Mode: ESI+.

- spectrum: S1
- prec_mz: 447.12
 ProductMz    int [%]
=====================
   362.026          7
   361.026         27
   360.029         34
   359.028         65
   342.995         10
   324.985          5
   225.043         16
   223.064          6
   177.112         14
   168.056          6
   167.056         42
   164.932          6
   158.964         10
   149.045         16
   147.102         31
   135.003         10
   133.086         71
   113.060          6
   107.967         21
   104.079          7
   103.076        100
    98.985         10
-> Fragments with one fitting formula: 168.056 C10H6N3+, 113.060 C6H9O2+, 103.076 C5H11O2+. Elutes at 1.9 min.

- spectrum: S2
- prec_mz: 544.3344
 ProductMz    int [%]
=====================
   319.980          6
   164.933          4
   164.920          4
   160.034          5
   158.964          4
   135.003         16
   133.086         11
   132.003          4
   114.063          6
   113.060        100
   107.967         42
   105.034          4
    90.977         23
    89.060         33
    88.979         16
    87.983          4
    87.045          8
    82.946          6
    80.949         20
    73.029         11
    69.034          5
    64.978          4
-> Fragments with one fitting formula: 113.060 C6H9O2+, 89.060 C4H9O2+, 87.045 C4H7O2+, 73.029 C3H5O2+, 69.034 C4H5O+. Often a marker: 89.060 (polyethylene glycol unit); isomers are possible. Elutes at 1.9 min.

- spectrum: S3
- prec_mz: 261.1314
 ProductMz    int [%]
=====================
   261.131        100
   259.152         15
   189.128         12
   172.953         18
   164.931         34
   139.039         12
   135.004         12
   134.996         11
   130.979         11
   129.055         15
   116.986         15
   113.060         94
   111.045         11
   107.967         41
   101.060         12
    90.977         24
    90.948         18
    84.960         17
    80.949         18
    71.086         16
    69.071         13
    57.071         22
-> Fragments with one fitting formula: 71.086 C5H11+, 69.071 C5H9+, 57.071 C4H9+. Elutes at 1.9 min.

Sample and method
Species: Theonella swinhoei
MS platform: Q Exactive
Preparation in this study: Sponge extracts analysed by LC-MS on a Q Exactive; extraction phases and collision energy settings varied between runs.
Study: Theonella swinhoei (white chemotype)
